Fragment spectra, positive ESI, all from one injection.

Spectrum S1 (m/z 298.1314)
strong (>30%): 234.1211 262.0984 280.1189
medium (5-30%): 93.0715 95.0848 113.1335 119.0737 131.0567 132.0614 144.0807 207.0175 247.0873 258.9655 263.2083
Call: Composition C14H20NO6+; not identified further. A better scan would help confirm this. RT = 2.1 min

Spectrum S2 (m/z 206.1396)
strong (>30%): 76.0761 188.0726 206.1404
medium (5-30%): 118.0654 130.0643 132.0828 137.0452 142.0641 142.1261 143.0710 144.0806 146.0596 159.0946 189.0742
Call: Composition C9H20NO4+; not identified further. A better scan would help confirm this. Much of the strong signal is not assigned to this ion. RT = 2.4 min

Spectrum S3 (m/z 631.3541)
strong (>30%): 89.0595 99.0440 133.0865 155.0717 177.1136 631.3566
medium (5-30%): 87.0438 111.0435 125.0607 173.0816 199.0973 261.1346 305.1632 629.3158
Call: Ion C28H55O15+, likely [M+H]+ of C28H54O15; structure open. RT = 2.8 min.
Possible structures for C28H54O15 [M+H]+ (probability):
OCCOCCOCCOCCOCCOCCOC1COC2C(OCCOCCOCCOCCOCCO)COC12 (in silico), p=0.05
O=C(O)CCCCC(=O)OCCOCCOCCOCCOCCOCCOCCOCCOCCOCCOCCO, p=0.04
O=C(CCCCC(=O)OCCOCCOCCOCCOCCOCCO)OCCOCCOCCOCCOCCO (in silico), p=0.03
not listed, p=0.88
Peaks:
87.0438 C4H7O2+
89.0595 C4H9O2+
99.0440 C5H7O2+
111.0435 C6H7O2+
125.0607 C7H9O2+
133.0865 C6H13O3+
155.0717 C8H11O3+
173.0816 C8H13O4+
177.1136 C8H17O4+
199.0973 C10H15O4+
261.1346 C12H21O6+
631.3566 precursor

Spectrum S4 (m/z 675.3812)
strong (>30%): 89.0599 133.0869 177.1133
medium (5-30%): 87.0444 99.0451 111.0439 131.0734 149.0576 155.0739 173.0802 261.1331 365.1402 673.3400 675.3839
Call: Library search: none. No confident formula. By mass alone: 99.0451 C5H7O2+, 89.0599 C4H9O2+, 87.0444 C4H7O2+. RT = 2.9 min

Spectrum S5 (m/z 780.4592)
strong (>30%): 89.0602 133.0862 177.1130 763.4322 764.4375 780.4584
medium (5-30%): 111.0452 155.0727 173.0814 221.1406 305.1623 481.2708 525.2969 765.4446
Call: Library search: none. No confident formula. Precursor loses NH3 to 763.4322. By mass alone: 111.0452 C6H7O2+, 89.0602 C4H9O2+. RT = 2.9 min

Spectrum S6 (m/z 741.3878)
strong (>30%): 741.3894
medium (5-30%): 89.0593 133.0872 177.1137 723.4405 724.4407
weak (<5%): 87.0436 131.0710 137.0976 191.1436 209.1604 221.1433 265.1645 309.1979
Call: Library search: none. No confident formula. By mass alone: 137.0976 C9H13O+, 89.0593 C4H9O2+, 87.0436 C4H7O2+. RT = 2.9 min

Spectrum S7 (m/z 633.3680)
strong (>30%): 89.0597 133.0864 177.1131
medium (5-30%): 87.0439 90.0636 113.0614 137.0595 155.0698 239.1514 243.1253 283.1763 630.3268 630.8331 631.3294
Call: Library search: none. Formula candidates: C35H53O10+ (71% of fragment height). By mass alone: 89.0597 C4H9O2+, 87.0439 C4H7O2+. RT = 3.0 min

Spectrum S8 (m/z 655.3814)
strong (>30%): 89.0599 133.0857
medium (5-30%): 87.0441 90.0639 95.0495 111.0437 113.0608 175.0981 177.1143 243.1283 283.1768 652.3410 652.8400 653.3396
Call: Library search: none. No confident formula. By mass alone: 113.0608 C6H9O2+, 89.0599 C4H9O2+, 87.0441 C4H7O2+. RT = 3.0 min

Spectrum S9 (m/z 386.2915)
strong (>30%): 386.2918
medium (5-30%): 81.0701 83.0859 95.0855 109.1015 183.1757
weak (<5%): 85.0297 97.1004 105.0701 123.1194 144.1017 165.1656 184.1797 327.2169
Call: Ion C21H40NO5+, likely [M+H]+ of C21H39NO5; structure open. RT = 3.9 min.
Peaks:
81.0701 C6H9+
83.0859 C6H11+
85.0297 C4H5O2+
95.0855 C7H11+
97.1004 C7H13+
105.0701 C8H9+
109.1015 C8H13+
144.1017 C7H14NO2+
183.1757 C12H23O+
327.2169 C18H31O5+ (C3H9N lost)
386.2918 precursor

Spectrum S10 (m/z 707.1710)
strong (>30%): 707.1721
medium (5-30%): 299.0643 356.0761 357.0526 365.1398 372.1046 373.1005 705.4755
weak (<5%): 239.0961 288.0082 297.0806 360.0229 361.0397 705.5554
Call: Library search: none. No confident formula. RT = 8.5 min

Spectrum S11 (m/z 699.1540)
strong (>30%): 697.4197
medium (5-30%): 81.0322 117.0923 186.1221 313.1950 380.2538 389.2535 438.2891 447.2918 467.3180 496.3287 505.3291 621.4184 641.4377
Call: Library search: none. No confident formula. By mass alone: 117.0923 C6H13O2+. RT = 9.0 min

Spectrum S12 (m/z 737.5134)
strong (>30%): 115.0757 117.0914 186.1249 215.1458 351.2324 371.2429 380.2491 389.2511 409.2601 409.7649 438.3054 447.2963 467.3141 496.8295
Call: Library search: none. No confident formula. RT = 9.9 min

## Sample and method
Source: Homo sapiens
Mass spectrometer: maXis
Study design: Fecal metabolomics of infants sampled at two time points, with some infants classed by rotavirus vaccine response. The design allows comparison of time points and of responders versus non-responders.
Material: stool
Extract: ethanol extraction
Recent antibiotic use: <1 month
Clinical group: rotavirus vaccine non-responder
Dataset: CMI - UVA Fecal Metabolomics 10.11.2018
